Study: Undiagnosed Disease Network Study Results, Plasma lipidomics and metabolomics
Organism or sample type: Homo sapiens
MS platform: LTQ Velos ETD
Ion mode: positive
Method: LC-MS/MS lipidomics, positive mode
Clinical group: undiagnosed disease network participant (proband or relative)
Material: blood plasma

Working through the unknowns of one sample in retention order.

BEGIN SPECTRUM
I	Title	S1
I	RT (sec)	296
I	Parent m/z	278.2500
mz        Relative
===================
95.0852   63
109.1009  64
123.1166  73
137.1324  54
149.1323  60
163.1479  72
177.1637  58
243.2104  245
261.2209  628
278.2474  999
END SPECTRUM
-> No confident match or formula.

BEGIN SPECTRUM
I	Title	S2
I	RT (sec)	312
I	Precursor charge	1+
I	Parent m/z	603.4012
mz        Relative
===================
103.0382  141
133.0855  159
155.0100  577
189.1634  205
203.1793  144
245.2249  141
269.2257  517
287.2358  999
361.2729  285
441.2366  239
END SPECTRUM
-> Low-mass fragments fit 133.0855 C6H13O3+, 103.0382 C4H7O3+. Possible markers: 133.0855 (polyethylene glycol unit).

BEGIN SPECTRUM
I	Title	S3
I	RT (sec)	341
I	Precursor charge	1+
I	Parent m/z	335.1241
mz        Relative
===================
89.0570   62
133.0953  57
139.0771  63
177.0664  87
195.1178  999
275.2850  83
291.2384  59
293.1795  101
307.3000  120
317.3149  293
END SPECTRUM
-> Best ion formula, uncertain: C19H20NaO4+. This ion alone may not settle the call.

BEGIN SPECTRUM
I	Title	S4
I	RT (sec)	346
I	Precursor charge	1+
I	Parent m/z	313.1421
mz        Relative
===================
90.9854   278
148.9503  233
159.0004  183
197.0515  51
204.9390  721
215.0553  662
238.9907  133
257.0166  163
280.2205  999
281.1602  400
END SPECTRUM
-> Best ion formula, uncertain: C19H21O4+. A better scan would help confirm this. Much of the strong signal is not assigned to this ion.

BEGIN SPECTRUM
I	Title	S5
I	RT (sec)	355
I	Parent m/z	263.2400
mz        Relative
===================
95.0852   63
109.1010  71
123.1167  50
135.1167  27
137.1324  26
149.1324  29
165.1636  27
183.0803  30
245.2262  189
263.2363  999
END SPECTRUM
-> Not annotated.

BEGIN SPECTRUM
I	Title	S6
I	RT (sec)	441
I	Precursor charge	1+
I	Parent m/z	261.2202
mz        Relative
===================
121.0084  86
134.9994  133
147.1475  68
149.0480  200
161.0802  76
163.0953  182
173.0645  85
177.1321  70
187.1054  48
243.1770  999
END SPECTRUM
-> The ion is C18H29O+. A better scan would help confirm this. Much of the strong signal is not assigned to this ion.

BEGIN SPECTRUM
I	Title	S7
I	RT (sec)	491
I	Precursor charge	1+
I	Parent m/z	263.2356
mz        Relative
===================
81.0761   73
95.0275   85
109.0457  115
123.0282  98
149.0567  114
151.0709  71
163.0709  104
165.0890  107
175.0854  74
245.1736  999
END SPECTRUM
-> The ion is C18H31O+. A better scan would help confirm this. Much of the strong signal is not assigned to this ion.

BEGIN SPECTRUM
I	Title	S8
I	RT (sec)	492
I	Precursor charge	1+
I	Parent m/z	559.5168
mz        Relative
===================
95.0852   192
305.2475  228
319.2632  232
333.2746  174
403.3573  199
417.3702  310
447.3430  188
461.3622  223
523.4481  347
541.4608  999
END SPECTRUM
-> The ion is C36H67N2O2+. This ion alone may not settle the call.

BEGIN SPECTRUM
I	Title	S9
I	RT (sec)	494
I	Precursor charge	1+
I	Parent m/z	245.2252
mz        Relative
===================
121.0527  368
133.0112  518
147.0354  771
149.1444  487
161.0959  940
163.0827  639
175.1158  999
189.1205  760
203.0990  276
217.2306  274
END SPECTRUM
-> Best ion formula, uncertain: C18H29+. This ion alone may not settle the call. Much of the strong signal is not assigned to this ion.

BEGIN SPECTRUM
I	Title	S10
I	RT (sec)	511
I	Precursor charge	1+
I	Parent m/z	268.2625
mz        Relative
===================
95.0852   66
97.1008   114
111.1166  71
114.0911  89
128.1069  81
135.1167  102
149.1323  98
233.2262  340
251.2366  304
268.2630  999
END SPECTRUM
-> Precursor loses NH3 to 251.2366, H2O + NH3 to 233.2262. A weak lead: FA 17:1 amide, C17H33NO, [M+H]+. Confidence 0.56.

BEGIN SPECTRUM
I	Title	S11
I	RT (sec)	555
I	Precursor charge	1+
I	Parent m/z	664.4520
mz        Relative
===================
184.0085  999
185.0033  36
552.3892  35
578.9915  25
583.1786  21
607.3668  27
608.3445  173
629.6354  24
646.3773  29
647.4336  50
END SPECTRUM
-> Best ion formula, uncertain: C34H67NO9P+. A better scan would help confirm this.

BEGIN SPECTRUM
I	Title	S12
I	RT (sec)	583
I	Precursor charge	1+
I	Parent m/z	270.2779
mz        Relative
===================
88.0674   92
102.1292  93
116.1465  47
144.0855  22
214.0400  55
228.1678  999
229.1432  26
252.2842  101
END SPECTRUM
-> Best ion formula, uncertain: C17H36NO+. Much of the strong signal is not assigned to this ion.

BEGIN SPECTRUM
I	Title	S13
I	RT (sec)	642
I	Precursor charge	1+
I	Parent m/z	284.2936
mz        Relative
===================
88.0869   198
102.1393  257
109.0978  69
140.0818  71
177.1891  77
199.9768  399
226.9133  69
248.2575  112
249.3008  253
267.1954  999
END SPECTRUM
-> Best ion formula, uncertain: C18H38NO+.

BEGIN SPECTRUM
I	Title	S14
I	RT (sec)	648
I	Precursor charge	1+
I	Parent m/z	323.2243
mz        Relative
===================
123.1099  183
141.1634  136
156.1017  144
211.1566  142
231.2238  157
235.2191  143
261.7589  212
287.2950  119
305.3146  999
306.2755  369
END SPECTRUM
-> Low-mass fragments fit 141.1634 C10H21+.

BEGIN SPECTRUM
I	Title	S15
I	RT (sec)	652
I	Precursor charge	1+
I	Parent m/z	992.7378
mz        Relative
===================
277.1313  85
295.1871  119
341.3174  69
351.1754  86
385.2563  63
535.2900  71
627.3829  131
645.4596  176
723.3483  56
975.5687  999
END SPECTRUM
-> Best ion formula, uncertain: C50H106NO17+. A better scan would help confirm this. Much of the strong signal is not assigned to this ion.
